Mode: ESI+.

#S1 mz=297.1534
mass=297.1533, height=100 (precursor)
mass=267.1432, height=30 (C10H20N4NaO3+ (loss of CH2O))
mass=70.0656, height=12 (C4H8N+)
mass=210.1219, height=7 (C8H17N3NaO2+ (loss of C3H5NO2))
mass=122.0713, height=5 (C6H8N3+)
mass=84.0809, height=5 (C5H10N+)
mass=270.8232, height=4
mass=140.9063, height=4
mass=92.9676, height=4
mass=74.8966, height=4
What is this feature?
Best ion formula, uncertain: C11H22N4NaO4+. (p = 0.50). Eluted at 0.4 min.

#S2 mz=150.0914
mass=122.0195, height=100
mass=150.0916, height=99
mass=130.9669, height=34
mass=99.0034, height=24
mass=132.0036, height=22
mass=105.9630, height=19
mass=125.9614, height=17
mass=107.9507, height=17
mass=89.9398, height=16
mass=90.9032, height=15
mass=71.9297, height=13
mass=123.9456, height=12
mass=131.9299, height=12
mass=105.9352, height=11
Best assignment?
Best ion formula, uncertain: C9H12NO+. Eluted at 0.5 min.

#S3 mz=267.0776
mass=267.0776, height=100 (precursor)
mass=203.0793, height=61 (C9H12N2NaO2+ (loss of CH4OS))
mass=136.0619, height=32
mass=110.0714, height=10
mass=176.0552, height=7 (C7H9N2NaO2+•)
mass=161.8898, height=4
mass=84.0811, height=4 (C5H10N+)
What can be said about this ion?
Best ion formula, uncertain: C10H16N2NaO3S+. (p = 0.66). Eluted at 0.5 min.
Structure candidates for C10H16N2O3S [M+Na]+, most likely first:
0.50 Cyclo(L-Pro-OMet), C[S+]([O-])CCC1NC(=O)C2CCCN2C1=O
0.50 not listed

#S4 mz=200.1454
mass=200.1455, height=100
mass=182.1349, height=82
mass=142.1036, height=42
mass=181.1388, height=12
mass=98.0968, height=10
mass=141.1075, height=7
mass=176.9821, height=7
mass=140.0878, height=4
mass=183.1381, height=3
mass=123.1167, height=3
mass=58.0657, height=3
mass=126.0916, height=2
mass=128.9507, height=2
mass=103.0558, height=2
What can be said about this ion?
Losses from the precursor: H2O to 182.1349. By mass alone: 98.0968 C6H12N+. Eluted at 0.5 min.

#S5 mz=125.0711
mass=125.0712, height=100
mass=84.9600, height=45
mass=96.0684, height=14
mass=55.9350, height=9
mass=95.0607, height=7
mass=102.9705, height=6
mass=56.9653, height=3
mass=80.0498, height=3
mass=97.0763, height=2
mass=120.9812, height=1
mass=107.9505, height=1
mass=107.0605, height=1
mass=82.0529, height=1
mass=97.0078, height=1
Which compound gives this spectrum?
C6H9N2O+; most likely C6H8N2O as [M+H]+. No structure assigned. Eluted at 0.5 min.

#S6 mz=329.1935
mass=329.1940, height=100 (precursor)
mass=70.0656, height=39 (C4H8N+)
mass=169.1090, height=34 (C7H13N4O+)
mass=173.0930, height=21 (C7H13N2O3+)
mass=312.1662, height=19 (C13H22N5O4+ (loss of NH3))
mass=157.1091, height=18 (C6H13N4O+)
mass=197.1041, height=17 (C8H13N4O2+)
mass=112.0869, height=16 (C5H10N3+)
mass=116.0706, height=13 (C5H10NO2+)
mass=155.0813, height=9 (C7H11N2O2+)
mass=154.0977, height=8 (C7H12N3O+)
mass=60.0562, height=7
mass=184.0720, height=7 (C7H10N3O3+)
mass=175.7966, height=7
Which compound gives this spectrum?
Tentatively Arg-Gly-Pro, NC(N)=NCCCC(N)C(=O)NCC(=O)N1CCCC1C(=O)O or a related isomer (C13H24N6O4, [M+H]+). Class: Polypeptides. (p = 0.63). Eluted at 0.5 min.
Structure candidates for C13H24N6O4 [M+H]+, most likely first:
0.63 Arg-Gly-Pro, NC(N)=NCCCC(N)C(=O)NCC(=O)N1CCCC1C(=O)O
0.37 not listed

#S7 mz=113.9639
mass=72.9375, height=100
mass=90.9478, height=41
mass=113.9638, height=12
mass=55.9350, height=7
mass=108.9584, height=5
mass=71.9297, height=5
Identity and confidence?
Likely inorganic or metal-containing ion. (p = 0.80). Eluted at 0.5 min.

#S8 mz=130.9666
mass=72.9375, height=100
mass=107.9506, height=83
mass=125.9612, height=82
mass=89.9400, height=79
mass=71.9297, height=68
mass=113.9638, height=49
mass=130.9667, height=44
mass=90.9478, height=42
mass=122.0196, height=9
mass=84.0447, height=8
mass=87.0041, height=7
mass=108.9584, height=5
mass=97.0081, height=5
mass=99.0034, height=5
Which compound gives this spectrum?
Likely inorganic or metal-containing ion. (p = 0.80). Eluted at 0.6 min.

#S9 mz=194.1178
mass=194.1177, height=100 (precursor)
mass=135.0441, height=59 (C8H7O2+ (loss of C3H9N))
mass=58.0657, height=17 (C3H8N+)
mass=84.9599, height=7
mass=107.0492, height=3 (C7H7O+ (loss of C4H9NO))
mass=136.0475, height=3
mass=94.0654, height=1
Annotation?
Tentatively (4-carboxyphenyl)methyl-trimethylazanium, C[N+](C)(C)Cc1ccc(C(=O)O)cc1 (C11H16NO2, [M]+). (p = 0.57). Eluted at 0.6 min.
Structure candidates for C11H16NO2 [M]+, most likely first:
0.57 (4-carboxyphenyl)methyl-trimethylazanium, C[N+](C)(C)Cc1ccc(C(=O)O)cc1
0.06 (3-carboxyphenyl)methyl-trimethylazanium, C[N+](C)(C)Cc1cccc(C(=O)O)c1
0.37 not listed

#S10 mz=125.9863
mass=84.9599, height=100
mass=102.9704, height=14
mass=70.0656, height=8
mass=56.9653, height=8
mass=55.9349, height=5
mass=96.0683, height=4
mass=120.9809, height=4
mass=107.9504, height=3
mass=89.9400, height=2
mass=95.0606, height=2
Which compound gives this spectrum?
Probably not a sample metabolite as such: calcium adduct ion, CaC3H4NO2+. (p = 0.65). Eluted at 0.6 min.

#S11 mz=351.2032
mass=204.1346, height=100 (C8H18N3O3+)
mass=120.0810, height=97 (C8H10N+)
mass=351.2029, height=88 (precursor)
mass=84.0810, height=86 (C5H10N+)
mass=129.1024, height=83 (C6H13N2O+)
mass=147.1131, height=62 (C6H15N2O2+)
mass=130.0866, height=47 (C6H12NO2+)
mass=186.1242, height=27 (C8H16N3O2+)
mass=177.1026, height=14 (C10H13N2O+)
mass=187.1080, height=13 (C8H15N2O3+)
mass=205.0976, height=10 (C11H13N2O2+)
mass=101.1077, height=8 (C5H13N2+)
mass=250.1538, height=6
mass=141.1022, height=5 (C7H13N2O+)
Identity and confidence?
Tentatively phenylalanylglycyllysine, NCCCCC(NC(=O)CNC(=O)C(N)Cc1ccccc1)C(=O)O or a related isomer (C17H26N4O4, [M+H]+). Class: Polypeptides. (p = 0.66). Eluted at 0.6 min.
Structure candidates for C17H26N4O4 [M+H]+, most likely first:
0.66 phenylalanylglycyllysine, NCCCCC(NC(=O)CNC(=O)C(N)Cc1ccccc1)C(=O)O
0.34 not listed

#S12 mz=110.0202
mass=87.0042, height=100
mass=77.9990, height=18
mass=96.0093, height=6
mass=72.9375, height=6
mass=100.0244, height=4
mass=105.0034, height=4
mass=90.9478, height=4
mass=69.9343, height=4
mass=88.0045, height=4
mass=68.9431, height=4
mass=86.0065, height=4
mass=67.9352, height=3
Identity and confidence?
Probably not a sample metabolite as such: magnesium adduct ion, MgC2H4N3O+. (p = 0.92). Eluted at 0.7 min.

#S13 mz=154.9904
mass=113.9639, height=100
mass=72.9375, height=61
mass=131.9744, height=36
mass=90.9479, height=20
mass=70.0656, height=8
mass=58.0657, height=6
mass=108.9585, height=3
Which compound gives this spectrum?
Likely inorganic or metal-containing ion. (p = 0.80). Eluted at 0.7 min.

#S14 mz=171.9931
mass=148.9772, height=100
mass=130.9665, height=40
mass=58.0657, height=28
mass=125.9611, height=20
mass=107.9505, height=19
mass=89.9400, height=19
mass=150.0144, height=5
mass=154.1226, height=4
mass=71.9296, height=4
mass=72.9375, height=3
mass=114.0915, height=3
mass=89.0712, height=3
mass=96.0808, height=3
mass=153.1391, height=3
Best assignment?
Likely inorganic or metal-containing ion. (p = 0.80). Eluted at 0.7 min.

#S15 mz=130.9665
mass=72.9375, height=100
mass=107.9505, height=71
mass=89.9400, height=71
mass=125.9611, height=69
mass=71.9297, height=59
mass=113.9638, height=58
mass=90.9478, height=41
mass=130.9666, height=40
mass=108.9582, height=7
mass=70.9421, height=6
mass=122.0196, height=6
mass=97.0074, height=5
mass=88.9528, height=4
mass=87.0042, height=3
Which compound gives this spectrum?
Likely inorganic or metal-containing ion. (p = 0.80). Eluted at 1.1 min.

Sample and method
Species: Pseudomonas psychrophila
Acquired on: Q Exactive
Preparation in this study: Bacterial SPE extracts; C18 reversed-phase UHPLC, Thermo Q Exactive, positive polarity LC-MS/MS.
Method: C18 RP, positive, Q Exactive
Title: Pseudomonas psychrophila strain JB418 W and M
